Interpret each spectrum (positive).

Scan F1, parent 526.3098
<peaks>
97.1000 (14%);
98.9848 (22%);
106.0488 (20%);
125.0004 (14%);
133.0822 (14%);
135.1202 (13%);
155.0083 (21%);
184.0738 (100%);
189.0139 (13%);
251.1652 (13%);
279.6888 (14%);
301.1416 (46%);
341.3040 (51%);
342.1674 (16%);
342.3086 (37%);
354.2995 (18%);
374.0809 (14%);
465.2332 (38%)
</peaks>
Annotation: Low-mass fragments fit 106.0488 C3H8NO3+, 97.1000 C7H13+. Eluted at 6.7 min.

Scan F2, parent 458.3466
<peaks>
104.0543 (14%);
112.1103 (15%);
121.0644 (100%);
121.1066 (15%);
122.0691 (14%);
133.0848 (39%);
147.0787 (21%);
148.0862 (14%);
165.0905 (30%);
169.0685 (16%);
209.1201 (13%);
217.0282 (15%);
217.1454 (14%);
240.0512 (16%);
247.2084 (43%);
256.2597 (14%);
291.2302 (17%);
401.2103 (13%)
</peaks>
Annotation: Ion formula probably C25H48NO6+. Some main peaks are unassigned, so the spectrum may be mixed. Eluted at 6.8 min.

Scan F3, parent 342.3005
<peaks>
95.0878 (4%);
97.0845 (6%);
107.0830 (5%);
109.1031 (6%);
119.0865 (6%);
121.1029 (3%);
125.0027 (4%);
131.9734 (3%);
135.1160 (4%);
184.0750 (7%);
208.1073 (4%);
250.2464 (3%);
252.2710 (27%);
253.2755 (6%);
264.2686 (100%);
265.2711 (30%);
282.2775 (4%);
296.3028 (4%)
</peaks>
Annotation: A weak lead: Cer 20:1;O2, C20H39NO3, [M+H]+. (p = 0.57). Eluted at 6.8 min.
Assigned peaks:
- 264.2686 = C18H34N+
- 282.2775 = C18H36NO+

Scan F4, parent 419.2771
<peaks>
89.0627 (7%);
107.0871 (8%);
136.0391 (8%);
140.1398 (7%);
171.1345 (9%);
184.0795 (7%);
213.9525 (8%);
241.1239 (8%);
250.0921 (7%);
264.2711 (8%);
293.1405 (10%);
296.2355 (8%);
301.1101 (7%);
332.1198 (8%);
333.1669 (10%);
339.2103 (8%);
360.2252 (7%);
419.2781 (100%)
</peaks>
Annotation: Ion formula probably C23H40NaO5+. Another ion of the same compound would help confirm this. Eluted at 6.8 min.

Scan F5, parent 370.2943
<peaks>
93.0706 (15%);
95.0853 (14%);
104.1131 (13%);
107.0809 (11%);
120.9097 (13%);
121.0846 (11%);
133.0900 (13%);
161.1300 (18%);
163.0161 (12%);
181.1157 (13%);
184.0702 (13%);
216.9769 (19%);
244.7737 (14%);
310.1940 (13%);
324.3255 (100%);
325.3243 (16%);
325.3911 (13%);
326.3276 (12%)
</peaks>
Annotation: Ion formula probably C21H40NO4+. Some main peaks are unassigned, so the spectrum may be mixed. Eluted at 6.9 min.

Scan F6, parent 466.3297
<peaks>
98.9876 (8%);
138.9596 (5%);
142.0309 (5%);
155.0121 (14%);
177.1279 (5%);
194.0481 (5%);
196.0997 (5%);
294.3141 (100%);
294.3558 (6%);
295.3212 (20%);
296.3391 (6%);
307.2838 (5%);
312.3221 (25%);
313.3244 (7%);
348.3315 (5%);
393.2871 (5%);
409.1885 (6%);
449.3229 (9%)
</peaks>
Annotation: Likely the lipid LPE O-18:1 (C23H48NO6P, [M+H]+). (p = 0.74). Eluted at 7.0 min.
Assigned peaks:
- 177.1279 = C12H17O+
- 294.3141 = C20H40N+

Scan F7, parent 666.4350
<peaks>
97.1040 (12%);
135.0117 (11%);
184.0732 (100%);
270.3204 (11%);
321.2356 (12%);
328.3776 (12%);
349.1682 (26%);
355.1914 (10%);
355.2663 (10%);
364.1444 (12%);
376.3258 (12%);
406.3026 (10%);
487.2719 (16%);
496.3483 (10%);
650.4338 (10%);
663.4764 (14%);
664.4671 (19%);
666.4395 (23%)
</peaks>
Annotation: Ion formula probably C33H65NO10P+. Eluted at 7.0 min.

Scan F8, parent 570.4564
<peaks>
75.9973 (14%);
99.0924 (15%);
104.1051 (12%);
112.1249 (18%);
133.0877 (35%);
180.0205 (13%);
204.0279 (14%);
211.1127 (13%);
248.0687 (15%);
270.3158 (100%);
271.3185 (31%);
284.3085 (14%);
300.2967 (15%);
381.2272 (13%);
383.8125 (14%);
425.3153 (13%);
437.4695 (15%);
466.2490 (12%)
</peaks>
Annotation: Ion formula probably C29H64NO9+. A better scan would help confirm this. Some main peaks are unassigned, so the spectrum may be mixed. Eluted at 7.1 min.

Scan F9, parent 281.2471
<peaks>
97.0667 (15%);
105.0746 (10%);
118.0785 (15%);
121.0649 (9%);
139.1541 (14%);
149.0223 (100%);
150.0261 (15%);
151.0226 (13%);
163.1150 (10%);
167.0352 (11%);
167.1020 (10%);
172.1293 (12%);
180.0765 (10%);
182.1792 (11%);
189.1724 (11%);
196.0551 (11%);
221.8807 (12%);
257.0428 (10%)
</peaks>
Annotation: Ion formula probably C18H33O2+. A better scan would help confirm this. Some main peaks are unassigned, so the spectrum may be mixed. Eluted at 7.2 min.

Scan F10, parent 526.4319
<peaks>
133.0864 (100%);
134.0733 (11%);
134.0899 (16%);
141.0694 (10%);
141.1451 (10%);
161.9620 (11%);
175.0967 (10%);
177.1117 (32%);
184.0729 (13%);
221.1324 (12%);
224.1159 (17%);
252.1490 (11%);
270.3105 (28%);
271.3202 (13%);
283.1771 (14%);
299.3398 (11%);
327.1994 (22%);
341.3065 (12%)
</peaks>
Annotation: Ion C27H60NO8+, likely [M+NH4]+ of C27H56O8; structure open. A better scan would help confirm this. (p = 0.92). Eluted at 7.2 min.
Assigned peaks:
- 134.0733 = C9H10O+•
- 141.0694 = C11H9+
- 175.0967 = C8H15O4+
- 184.0729 = C9H12O4+•
- 327.1994 = C14H31O8+
Structure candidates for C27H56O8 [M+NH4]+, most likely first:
- 0.15 CCCCCCCCCCCCCOCCOCCOCCOCCOCCOCCOCCO
- 0.08 CCCCCCCCCCCC(C)OCCOCCOCCOCCOCCOCCOCCO (in silico)
- 0.77 something else

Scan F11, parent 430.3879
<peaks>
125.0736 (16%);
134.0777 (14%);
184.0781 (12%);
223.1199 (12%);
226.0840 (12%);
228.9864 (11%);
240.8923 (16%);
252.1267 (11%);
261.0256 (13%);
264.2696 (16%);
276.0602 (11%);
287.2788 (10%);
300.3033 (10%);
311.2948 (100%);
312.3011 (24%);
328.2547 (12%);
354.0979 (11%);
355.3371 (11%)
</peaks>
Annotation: Ion formula probably C25H52NO4+. Eluted at 7.2 min.

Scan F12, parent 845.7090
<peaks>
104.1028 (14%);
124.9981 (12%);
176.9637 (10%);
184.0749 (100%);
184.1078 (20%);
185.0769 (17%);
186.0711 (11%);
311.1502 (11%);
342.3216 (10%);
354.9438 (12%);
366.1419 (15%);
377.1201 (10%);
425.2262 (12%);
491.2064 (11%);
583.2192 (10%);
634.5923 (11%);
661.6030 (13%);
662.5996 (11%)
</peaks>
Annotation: Likely the lipid PC O-40:2 (C48H94NO7P, [M+NH4]+). (p = 0.74). Eluted at 7.2 min.
Assigned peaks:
- 124.9981 = C4HN2O3+
- 184.0749 = C12H10NO+
- 661.6030 = C38H82N2O4P+

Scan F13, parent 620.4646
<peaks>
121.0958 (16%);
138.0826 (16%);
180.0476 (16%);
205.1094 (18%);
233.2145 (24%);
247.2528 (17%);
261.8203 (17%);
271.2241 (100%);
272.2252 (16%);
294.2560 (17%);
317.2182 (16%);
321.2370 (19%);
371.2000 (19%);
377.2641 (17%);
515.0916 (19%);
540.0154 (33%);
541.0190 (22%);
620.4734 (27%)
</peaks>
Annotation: Ion formula probably C33H67NO7P+. Eluted at 7.3 min.

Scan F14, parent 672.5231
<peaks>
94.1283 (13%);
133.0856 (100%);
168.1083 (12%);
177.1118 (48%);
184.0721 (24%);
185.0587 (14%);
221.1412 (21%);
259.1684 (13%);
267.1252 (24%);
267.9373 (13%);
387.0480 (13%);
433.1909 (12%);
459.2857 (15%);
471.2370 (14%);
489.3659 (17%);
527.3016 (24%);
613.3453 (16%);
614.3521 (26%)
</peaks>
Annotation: Ion formula probably C34H74NO11+. A better scan would help confirm this. Eluted at 7.4 min.

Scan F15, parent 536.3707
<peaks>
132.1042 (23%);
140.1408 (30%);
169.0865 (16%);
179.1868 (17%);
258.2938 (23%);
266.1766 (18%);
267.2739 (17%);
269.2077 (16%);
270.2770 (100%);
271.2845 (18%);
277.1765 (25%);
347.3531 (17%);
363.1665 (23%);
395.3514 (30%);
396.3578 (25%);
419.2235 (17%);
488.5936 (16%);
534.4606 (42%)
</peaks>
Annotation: Ion formula probably C27H55NO7P+. Some main peaks are unassigned, so the spectrum may be mixed. Eluted at 7.4 min.

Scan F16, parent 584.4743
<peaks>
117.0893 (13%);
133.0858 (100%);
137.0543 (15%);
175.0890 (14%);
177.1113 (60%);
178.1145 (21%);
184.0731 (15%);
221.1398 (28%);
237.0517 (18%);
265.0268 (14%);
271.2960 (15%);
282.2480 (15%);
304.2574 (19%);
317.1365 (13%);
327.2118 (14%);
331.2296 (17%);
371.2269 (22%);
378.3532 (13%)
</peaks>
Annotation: Ion formula probably C30H66NO9+. Eluted at 7.5 min.

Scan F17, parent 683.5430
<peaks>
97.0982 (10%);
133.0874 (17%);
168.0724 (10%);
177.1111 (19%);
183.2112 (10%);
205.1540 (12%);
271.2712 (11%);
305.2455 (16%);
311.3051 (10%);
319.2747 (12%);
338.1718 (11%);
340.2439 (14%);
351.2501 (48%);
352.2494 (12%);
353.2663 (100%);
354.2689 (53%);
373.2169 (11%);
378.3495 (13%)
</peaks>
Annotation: Ion formula probably C38H76NaO8+. A better scan would help confirm this. (p = 0.90). Eluted at 7.7 min.
Assigned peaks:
- 183.2112 = C13H27+
- 351.2501 = C19H36NaO4+

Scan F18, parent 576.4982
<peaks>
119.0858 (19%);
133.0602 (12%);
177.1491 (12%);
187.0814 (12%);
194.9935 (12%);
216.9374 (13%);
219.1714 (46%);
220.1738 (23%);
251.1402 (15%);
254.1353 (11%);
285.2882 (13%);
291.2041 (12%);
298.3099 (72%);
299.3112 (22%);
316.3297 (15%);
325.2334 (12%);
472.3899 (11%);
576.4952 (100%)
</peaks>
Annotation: Low-mass fragments fit 119.0858 C9H11+. Eluted at 7.9 min.

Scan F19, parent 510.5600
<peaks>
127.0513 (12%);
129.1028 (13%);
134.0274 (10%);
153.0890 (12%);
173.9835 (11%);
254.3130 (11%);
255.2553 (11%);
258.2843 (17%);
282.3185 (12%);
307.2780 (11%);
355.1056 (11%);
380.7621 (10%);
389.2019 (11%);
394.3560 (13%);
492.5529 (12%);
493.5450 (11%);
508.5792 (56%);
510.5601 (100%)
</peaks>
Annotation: Ion formula probably C34H72NO+. A better scan would help confirm this. Some main peaks are unassigned, so the spectrum may be mixed. Eluted at 8.0 min.

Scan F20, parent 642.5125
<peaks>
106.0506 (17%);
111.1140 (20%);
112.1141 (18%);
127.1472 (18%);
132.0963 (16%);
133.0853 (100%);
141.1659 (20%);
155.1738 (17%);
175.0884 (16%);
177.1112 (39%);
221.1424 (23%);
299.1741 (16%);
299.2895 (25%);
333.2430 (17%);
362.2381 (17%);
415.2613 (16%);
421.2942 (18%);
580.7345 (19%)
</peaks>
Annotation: Ion formula probably C33H72NO10+. A better scan would help confirm this. Eluted at 8.0 min.

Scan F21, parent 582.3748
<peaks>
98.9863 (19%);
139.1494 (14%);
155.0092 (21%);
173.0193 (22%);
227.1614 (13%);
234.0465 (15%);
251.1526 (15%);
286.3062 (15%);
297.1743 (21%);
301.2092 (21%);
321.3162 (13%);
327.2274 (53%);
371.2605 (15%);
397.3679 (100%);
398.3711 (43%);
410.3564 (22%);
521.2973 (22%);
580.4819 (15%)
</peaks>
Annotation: A weak lead: LPS 22:0, C28H56NO9P, [M+H]+. (p = 0.63). Eluted at 8.2 min.
Assigned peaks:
- 155.0092 = C3H8O5P+
- 251.1526 = C14H21NO3+•
- 321.3162 = C22H41O+
- 327.2274 = C15H36O5P+
- 397.3679 = C25H49O3+

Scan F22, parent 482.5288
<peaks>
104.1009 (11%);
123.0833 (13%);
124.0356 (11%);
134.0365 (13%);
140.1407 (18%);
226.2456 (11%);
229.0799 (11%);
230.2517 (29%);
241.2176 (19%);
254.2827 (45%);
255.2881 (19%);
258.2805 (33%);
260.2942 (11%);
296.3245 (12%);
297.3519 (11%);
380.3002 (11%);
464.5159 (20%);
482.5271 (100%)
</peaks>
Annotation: Neutral losses: H2O to 464.5159. Eluted at 8.3 min.

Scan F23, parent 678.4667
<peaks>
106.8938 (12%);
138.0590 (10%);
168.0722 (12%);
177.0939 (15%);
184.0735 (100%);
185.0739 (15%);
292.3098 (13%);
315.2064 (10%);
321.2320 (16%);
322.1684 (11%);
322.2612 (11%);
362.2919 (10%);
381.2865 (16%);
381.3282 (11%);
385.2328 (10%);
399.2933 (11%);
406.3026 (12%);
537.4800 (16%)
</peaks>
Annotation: A weak lead: PC 27:1;O, C35H68NO9P, [M+H]+. A better scan would help confirm this. (p = 0.62). Eluted at 8.3 min.
Assigned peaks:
- 184.0735 = C5H15NO4P+
- 315.2064 = C17H32O3P+
- 322.1684 = C18H27O3P+•
- 362.2919 = C19H40NO5+
- 385.2328 = C17H38O7P+

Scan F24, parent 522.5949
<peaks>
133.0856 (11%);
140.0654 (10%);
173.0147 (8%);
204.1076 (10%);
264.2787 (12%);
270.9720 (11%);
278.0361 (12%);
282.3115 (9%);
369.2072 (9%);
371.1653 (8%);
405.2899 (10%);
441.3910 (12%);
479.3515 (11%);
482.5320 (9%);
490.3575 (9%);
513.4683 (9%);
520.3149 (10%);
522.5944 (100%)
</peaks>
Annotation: Ion formula probably C36H76N+. A better scan would help confirm this. Eluted at 8.4 min.

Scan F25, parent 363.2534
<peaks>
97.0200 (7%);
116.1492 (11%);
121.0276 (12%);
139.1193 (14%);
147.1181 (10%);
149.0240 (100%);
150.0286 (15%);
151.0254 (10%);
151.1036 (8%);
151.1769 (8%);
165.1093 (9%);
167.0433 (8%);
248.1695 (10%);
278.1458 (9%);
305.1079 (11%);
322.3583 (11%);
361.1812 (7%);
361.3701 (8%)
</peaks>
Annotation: Ion C22H35O4+, likely [M+H]+ of C22H34O4; structure open. Class: Benzene and substituted derivatives. (p = 0.77). Eluted at 8.5 min.
Assigned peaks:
- 121.0276 = C7H5O2+
- 149.0240 = C8H5O3+
Structure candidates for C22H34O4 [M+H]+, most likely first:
- 0.11 Diheptyl phthalate, CCCCCCCOC(=O)c1ccccc1C(=O)OCCCCCCC
- 0.05 Diisoheptyl phthalate, CC(C)CCCCOC(=O)c1ccccc1C(=O)OCCCCC(C)C
- 0.03 Butyl decyl phthalate, CCCCCCCCCCOC(=O)c1ccccc1C(=O)OCCCC
- 0.81 something else

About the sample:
Organism listed for the study: Pseudomonas aeruginosa group
Mass spectrometer: maXis
Setting: pH 8
Health: cystic fibrosis
Material: sputum culture in artificial CF medium
Project: WinCF pH Experiments
Accession: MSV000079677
